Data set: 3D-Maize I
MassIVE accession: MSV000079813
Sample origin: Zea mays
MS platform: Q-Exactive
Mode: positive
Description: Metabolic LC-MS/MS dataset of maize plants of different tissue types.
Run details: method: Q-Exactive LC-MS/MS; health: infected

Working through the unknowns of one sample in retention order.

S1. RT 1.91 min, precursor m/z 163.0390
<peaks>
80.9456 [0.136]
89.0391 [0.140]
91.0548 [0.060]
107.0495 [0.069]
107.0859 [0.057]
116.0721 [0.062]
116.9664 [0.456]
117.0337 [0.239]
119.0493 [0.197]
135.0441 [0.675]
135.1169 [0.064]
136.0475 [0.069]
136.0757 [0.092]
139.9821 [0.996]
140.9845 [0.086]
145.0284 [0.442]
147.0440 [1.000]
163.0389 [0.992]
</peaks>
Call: Ion formula probably C9H7O3+. Possibly formed in the source.

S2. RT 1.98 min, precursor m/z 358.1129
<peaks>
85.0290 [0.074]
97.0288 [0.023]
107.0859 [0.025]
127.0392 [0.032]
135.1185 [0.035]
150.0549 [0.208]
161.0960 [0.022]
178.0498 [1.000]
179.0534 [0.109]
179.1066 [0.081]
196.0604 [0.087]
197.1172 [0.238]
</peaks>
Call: [M+H]+ of C15H19NO9; a weak lead is HMBOA + O-Hex, COc1ccc2c(c1)OC(OC1OC(CO)C(O)C(O)C1O)C(=O)N2 or something close to it. Confidence 0.59.
Peaks:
- 85.0290 C4H5O2+
- 150.0549 C8H8NO2+
- 178.0498 C9H8NO3+
- 179.1066 C11H15O2+
- 196.0604 C9H10NO4+
- 197.1172 C11H17O3+
Ranked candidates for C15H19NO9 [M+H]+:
- HMBOA + O-Hex, COc1ccc2c(c1)OC(OC1OC(CO)C(O)C(O)C1O)C(=O)N2 0.20
- COc1ccc2c(c1)OC(C1(O)COC(CO)C(O)C1O)C(=O)N2O 0.04
- other 0.76

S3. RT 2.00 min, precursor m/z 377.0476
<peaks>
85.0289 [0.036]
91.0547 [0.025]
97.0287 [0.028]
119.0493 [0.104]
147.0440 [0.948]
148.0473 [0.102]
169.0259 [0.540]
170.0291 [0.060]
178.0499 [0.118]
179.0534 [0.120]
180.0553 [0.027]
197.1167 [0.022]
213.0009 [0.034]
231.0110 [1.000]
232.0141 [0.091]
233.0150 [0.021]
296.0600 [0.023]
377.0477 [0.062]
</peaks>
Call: [M+Na]+ of C15H14O10; best candidate, uncertain: O=C(O)CC(O)(C(=O)O)C(OC(=O)C=Cc1ccc(O)cc1)C(=O)O. Confidence 0.61.
Peaks:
- 119.0493 C8H7O+
- 147.0440 C9H7O2+
- 169.0259 C9H6NaO2+
- 231.0110 C6H8NaO8+
- 377.0477 C15H14NaO10+ precursor
Ranked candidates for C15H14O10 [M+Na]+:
- O=C(O)CC(O)(C(=O)O)C(OC(=O)C=Cc1ccc(O)cc1)C(=O)O 0.61
- other 0.39

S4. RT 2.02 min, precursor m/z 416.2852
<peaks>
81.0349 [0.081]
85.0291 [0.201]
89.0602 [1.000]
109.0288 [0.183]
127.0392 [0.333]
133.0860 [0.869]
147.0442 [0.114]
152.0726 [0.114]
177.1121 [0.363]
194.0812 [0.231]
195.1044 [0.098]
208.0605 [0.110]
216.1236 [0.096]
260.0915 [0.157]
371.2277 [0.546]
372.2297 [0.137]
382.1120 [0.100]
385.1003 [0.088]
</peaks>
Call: Ion formula probably C18H42NO9+. Likely class: Organooxygen compounds. This scan alone may not settle the call. Confidence 0.82.
Peaks:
- 85.0291 C4H5O2+
- 89.0602 C4H9O2+
- 109.0288 C6H5O2+
- 127.0392 C6H7O3+
- 133.0860 C6H13O3+
- 147.0442 C9H7O2+
- 177.1121 C8H17O4+
- 194.0812 C10H12NO3+
- 216.1236 C10H18NO4+
- 371.2277 C16H35O9+

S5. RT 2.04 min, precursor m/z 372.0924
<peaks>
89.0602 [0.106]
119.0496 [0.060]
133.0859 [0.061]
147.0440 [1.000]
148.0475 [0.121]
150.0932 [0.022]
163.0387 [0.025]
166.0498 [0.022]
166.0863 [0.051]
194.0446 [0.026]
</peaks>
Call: Ion formula probably C15H18NO10+. Confidence 0.52.
Peaks:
- 89.0602 C4H9O2+
- 119.0496 C8H7O+
- 133.0859 C6H13O3+
- 147.0440 C9H7O2+
- 166.0863 C9H12NO2+

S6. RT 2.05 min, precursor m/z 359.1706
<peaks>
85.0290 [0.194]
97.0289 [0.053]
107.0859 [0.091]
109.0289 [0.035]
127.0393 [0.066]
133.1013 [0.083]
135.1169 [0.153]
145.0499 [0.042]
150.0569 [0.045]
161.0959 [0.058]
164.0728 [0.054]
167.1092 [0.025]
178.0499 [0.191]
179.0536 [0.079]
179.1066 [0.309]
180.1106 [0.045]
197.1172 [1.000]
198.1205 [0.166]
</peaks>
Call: [M+H]+ of C17H26O8; a weak lead is CC1(C)CC(OC2OC(CO)C(O)C(O)C2O)CC2(C)OC(=O)C=C12 or something close to it. Likely class: Organooxygen compounds. Confidence 0.59.
Peaks:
- 85.0290 C4H5O2+
- 97.0289 C5H5O2+
- 107.0859 C8H11+
- 127.0393 C6H7O3+
- 133.1013 C10H13+
- 135.1169 C10H15+
- 145.0499 C6H9O4+
- 161.0959 C11H13O+
- 179.1066 C11H15O2+
- 197.1172 C11H17O3+
Ranked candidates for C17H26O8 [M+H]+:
- CC1(C)CC(OC2OC(CO)C(O)C(O)C2O)CC2(C)OC(=O)C=C12 0.59
- other 0.41

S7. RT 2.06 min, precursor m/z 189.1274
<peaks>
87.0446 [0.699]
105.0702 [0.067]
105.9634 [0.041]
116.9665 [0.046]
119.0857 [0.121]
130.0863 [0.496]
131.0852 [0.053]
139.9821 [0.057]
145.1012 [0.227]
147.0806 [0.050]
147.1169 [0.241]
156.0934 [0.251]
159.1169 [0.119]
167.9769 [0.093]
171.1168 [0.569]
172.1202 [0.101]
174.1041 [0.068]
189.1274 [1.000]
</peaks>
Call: Composition C13H17O+; not identified further. This scan alone may not settle the call. Confidence 0.98.
Peaks:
- 105.0702 C8H9+
- 119.0857 C9H11+
- 131.0852 C10H11+
- 145.1012 C11H13+
- 147.0806 C10H11O+
- 147.1169 C11H15+
- 156.0934 C12H12+•
- 159.1169 C12H15+
- 171.1168 C13H15+
- 189.1274 C13H17O+ precursor

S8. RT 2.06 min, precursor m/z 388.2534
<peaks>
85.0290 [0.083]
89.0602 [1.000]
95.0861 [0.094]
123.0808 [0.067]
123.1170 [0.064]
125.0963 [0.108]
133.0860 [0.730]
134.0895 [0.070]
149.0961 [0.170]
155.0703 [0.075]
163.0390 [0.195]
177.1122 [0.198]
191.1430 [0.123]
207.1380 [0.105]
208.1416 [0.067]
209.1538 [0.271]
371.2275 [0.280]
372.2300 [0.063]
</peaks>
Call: Likely Octaethylene glycol, OCCOCCOCCOCCOCCOCCOCCOCCO (C16H34O9, [M+NH4]+). Confidence 0.83.
Peaks:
- 85.0290 C4H5O2+
- 89.0602 C4H9O2+ (piece *CCOCCO)
- 95.0861 C7H11+
- 123.0808 C8H11O+
- 123.1170 C9H15+
- 125.0963 C8H13O+
- 133.0860 C6H13O3+ (piece *CCOCCOCCO)
- 149.0961 C10H13O+
- 155.0703 C8H11O3+
- 163.0390 C9H7O3+
- 177.1122 C8H17O4+ (piece *CCOCCOCCOCCO)
- 191.1430 C13H19O+
- 207.1380 C13H19O2+
- 209.1538 C13H21O2+
- 371.2275 C16H35O9+
Ranked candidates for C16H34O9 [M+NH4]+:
- Octaethylene glycol, OCCOCCOCCOCCOCCOCCOCCOCCO 0.83
- other 0.17

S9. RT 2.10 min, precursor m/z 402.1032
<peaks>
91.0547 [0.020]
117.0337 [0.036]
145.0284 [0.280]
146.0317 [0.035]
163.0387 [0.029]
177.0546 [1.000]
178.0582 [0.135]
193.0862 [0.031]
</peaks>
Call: Ion C16H20NO11+, likely [M+NH4]+ of C16H16O11; structure open. Confidence 0.84.
Peaks:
- 145.0284 C9H5O2+
- 177.0546 C10H9O3+
Ranked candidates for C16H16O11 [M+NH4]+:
- 2-Feruloylhydroxycitric acid, COc1cc(C=CC(=O)OC(C(=O)O)C(O)(CC(=O)O)C(=O)O)ccc1O 0.30
- other 0.70

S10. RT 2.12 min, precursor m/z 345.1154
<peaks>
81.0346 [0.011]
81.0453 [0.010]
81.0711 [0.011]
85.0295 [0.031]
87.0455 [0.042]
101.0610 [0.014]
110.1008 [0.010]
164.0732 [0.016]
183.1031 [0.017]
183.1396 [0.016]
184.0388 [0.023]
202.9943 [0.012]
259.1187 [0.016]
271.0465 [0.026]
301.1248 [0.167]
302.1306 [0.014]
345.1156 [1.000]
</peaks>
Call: Ion formula probably C13H22NaO9+. Confidence 0.65.
Peaks:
- 81.0346 C5H5O+
- 85.0295 C4H5O2+
- 259.1187 C12H19O6+
- 301.1248 C12H22NaO7+
- 345.1156 C13H22NaO9+ precursor

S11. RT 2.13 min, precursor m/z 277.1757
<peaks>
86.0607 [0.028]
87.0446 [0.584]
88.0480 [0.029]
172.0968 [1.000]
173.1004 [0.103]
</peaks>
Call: Ion formula probably C12H25N2O5+. Confidence 0.90.
Peaks:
- 87.0446 C4H7O2+
- 172.0968 C8H14NO3+

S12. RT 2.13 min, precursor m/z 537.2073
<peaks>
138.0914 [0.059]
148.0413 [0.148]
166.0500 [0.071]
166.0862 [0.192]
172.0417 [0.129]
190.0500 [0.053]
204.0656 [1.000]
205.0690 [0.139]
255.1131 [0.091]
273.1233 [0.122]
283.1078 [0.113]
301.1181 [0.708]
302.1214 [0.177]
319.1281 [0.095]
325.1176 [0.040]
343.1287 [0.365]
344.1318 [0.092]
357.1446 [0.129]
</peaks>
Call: Ion formula probably C25H33N2O11+. Confidence 0.70.
Peaks:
- 138.0914 C8H12NO+
- 166.0500 C8H8NO3+
- 166.0862 C9H12NO2+
- 190.0500 C10H8NO3+
- 204.0656 C11H10NO3+
- 255.1131 C15H15N2O2+
- 273.1233 C15H17N2O3+
- 283.1078 C16H15N2O3+
- 301.1181 C16H17N2O4+
- 319.1281 C16H19N2O5+
- 325.1176 C18H17N2O4+
- 343.1287 C18H19N2O5+
- 357.1446 C19H21N2O5+

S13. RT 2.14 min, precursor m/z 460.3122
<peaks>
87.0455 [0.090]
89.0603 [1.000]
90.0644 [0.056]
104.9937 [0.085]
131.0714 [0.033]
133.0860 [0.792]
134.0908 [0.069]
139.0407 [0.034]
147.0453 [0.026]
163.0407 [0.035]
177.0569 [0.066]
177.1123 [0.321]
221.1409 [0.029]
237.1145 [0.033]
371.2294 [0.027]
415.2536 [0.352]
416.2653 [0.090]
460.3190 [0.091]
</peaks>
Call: [M+NH4]+ of C20H42O10; best candidate, uncertain: PEG-10EO, CCOCCOCCOCCOCCOCCOCCOCCOCCOCCO. Likely class: Organooxygen compounds. Confidence 0.53.
Peaks:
- 89.0603 C4H9O2+
- 133.0860 C6H13O3+
- 177.1123 C8H17O4+
- 415.2536 C18H39O10+
Ranked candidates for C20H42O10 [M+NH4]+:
- PEG-10EO, CCOCCOCCOCCOCCOCCOCCOCCOCCOCCO 0.53
- other 0.47

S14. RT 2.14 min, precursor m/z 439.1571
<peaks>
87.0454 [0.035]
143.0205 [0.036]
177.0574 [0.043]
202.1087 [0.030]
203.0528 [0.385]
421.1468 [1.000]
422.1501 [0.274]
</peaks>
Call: Ion formula probably C19H28NaO10+. Confidence 0.65.
Peaks:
- 203.0528 C6H12NaO6+
- 421.1468 C19H26NaO9+

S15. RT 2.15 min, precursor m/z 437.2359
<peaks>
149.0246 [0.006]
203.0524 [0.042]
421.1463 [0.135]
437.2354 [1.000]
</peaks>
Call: Composition C18H38NaO10+; not identified further. This ion alone may not settle the call.

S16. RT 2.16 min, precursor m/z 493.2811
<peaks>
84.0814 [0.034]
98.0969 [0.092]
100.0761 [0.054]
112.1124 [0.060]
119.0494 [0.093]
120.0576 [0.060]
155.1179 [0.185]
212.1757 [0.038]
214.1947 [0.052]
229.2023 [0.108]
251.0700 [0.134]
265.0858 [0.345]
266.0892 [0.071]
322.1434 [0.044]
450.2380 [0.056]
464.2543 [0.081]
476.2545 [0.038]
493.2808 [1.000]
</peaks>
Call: [M+H]+ of C28H36N4O4; a weak lead is O=C1C2c3cc(ccc3OC2c2ccc(O)cc2)C2CC(O)=NCCCN1CCCCNCCCN2 or something close to it. Likely class: 2-arylbenzofuran flavonoids. Confidence 0.52.
Peaks:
- 84.0814 C5H10N+
- 98.0969 C6H12N+
- 100.0761 C5H10NO+
- 112.1124 C7H14N+
- 119.0494 C8H7O+
- 120.0576 C8H8O+•
- 155.1179 C8H15N2O+
- 212.1757 C11H22N3O+
- 229.2023 C11H25N4O+
- 251.0700 C16H11O3+
- 265.0858 C17H13O3+
- 322.1434 C20H20NO3+
- 450.2380 C26H32N3O4+
- 464.2543 C27H34N3O4+
- 476.2545 C28H34N3O4+
- 493.2808 C28H37N4O4+ precursor
Ranked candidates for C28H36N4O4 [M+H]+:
- O=C1C2c3cc(ccc3OC2c2ccc(O)cc2)C2CC(O)=NCCCN1CCCCNCCCN2 0.35
- O=C1CC2NCCCNCCCCN(CCCN1)C(=O)C=Cc1ccc(O)c(c1)Oc1ccc2cc1 0.12
- O=C1CC2NCCCNCCCCN(CCCN1)C(=O)C1c3c(cccc32)OC1c1ccc(O)cc1 0.11
- O=C1CC2NCCCCNCCCN(CCCN1)C(=O)C1c3cc2ccc3OC1c1ccc(O)cc1 0.06
- other 0.36

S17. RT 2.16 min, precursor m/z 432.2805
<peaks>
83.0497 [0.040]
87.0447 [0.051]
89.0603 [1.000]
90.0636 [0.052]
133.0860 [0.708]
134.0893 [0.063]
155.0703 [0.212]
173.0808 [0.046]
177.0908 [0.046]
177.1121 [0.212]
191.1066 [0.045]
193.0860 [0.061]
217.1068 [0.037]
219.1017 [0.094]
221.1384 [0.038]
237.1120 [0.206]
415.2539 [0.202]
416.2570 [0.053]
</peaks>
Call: Likely Nonaethylene glycol, OCCOCCOCCOCCOCCOCCOCCOCCOCCO (C18H38O10, [M+NH4]+). Likely class: Organooxygen compounds. Confidence 0.84.
Peaks:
- 87.0447 C4H7O2+
- 89.0603 C4H9O2+ (piece *CCOCCO)
- 133.0860 C6H13O3+ (piece *CCOCCOCCO)
- 155.0703 C8H11O3+
- 173.0808 C8H13O4+
- 177.0908 C11H13O2+
- 177.1121 C8H17O4+ (piece *CCOCCOCCOCCO)
- 191.1066 C12H15O2+
- 193.0860 C11H13O3+
- 219.1017 C13H15O3+
- 237.1120 C13H17O4+
- 415.2539 C18H39O10+
Ranked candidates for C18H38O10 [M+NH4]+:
- Nonaethylene glycol, OCCOCCOCCOCCOCCOCCOCCOCCOCCO 0.84
- other 0.16

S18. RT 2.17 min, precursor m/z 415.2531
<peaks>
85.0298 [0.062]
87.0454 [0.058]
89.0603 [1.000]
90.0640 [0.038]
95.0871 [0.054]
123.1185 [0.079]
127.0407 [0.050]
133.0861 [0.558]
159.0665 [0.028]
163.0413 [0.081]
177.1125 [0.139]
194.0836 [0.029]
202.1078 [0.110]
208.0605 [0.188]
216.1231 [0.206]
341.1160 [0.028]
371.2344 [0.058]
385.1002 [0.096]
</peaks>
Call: Likely Nonaethylene glycol, OCCOCCOCCOCCOCCOCCOCCOCCOCCO (C18H38O10, [M+H]+). Likely class: Organooxygen compounds. This scan alone may not settle the call. Confidence 0.86.
Peaks:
- 89.0603 C4H9O2+ (piece *CCOCCO)
- 133.0861 C6H13O3+ (piece *CCOCCOCCO)
- 177.1125 C8H17O4+ (piece *CCOCCOCCOCCO)
Ranked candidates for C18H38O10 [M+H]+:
- Nonaethylene glycol, OCCOCCOCCOCCOCCOCCOCCOCCOCCO 0.86
- other 0.14

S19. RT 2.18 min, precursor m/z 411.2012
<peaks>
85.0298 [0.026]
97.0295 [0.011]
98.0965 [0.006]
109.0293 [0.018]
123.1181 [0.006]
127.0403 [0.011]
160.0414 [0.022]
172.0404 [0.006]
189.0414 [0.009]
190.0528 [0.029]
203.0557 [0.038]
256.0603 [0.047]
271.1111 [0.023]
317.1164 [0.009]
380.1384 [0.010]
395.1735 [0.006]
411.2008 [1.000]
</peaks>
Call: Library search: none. Formula: undetermined. Low-mass fragments fit 109.0293 C6H5O2+, 98.0965 C6H12N+.

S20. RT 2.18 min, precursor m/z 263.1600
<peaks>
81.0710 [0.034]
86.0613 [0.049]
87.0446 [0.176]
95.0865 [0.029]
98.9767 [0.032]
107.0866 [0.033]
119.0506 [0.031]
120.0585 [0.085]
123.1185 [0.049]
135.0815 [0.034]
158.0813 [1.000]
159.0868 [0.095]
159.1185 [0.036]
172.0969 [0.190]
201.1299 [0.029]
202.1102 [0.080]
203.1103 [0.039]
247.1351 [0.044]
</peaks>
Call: Ion formula probably C11H23N2O5+. This ion alone may not settle the call. Confidence 0.56.
Peaks:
- 87.0446 C4H7O2+
- 158.0813 C7H12NO3+
- 172.0969 C8H14NO3+

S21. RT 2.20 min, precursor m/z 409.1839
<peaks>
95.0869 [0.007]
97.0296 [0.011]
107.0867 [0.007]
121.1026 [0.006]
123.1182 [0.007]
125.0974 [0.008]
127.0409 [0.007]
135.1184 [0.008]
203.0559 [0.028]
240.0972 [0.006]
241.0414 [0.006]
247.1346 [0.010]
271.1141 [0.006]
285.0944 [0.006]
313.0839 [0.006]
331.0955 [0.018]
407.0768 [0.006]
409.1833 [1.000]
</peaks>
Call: Ion C19H30NaO8+, likely [M+Na]+ of C19H30O8; structure open.

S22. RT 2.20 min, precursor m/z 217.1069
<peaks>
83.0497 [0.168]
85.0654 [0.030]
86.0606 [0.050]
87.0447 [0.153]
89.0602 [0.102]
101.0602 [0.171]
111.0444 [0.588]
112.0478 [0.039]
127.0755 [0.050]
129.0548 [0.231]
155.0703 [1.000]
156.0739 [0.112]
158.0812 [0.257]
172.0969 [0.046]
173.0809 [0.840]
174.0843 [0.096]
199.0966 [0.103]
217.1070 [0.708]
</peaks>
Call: [M+H]+ of C10H16O5; a weak lead is Lactone G (AA-DEG), O=C1CCCCC(=O)OCCOCCO1 or something close to it. Confidence 0.62.
Peaks:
- 83.0497 C5H7O+
- 87.0447 C4H7O2+
- 89.0602 C4H9O2+
- 101.0602 C5H9O2+
- 111.0444 C6H7O2+
- 127.0755 C7H11O2+
- 129.0548 C6H9O3+
- 155.0703 C8H11O3+
- 173.0809 C8H13O4+
- 199.0966 C10H15O4+
- 217.1070 C10H17O5+ precursor
Ranked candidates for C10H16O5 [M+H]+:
- Lactone G (AA-DEG), O=C1CCCCC(=O)OCCOCCO1 0.31
- other 0.69

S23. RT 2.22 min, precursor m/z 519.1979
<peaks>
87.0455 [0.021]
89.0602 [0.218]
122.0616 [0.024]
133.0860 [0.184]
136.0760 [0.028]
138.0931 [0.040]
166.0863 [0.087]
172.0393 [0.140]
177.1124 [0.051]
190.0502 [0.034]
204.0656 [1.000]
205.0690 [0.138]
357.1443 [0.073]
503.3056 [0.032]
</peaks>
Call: Ion formula probably C25H31N2O10+. This ion alone may not settle the call. Confidence 0.69.
Peaks:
- 89.0602 C4H9O2+
- 133.0860 C6H13O3+
- 166.0863 C9H12NO2+
- 172.0393 C10H6NO2+
- 177.1124 C8H17O4+
- 204.0656 C11H10NO3+
- 357.1443 C19H21N2O5+

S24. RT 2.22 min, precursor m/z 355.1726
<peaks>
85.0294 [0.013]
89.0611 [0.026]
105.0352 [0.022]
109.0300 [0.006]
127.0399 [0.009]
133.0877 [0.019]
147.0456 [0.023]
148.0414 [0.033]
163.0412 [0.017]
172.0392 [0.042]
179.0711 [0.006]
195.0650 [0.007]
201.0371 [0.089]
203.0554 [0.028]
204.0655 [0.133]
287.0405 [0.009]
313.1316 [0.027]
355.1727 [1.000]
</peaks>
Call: Ion formula probably C16H28NaO7+. This scan alone may not settle the call.

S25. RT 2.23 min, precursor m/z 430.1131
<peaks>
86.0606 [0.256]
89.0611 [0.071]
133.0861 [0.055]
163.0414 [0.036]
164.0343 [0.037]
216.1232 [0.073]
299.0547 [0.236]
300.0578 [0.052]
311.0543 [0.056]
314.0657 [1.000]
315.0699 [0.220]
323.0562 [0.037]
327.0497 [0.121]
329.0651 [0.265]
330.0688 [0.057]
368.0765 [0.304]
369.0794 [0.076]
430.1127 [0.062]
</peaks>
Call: Ion formula probably C21H20NO9+. Confidence 0.79.
Peaks:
- 86.0606 C4H8NO+
- 299.0547 C16H11O6+
- 311.0543 C17H11O6+
- 314.0657 C16H12NO6+
- 327.0497 C17H11O7+
- 329.0651 C17H13O7+
- 368.0765 C19H14NO7+
- 430.1127 C21H20NO9+ precursor
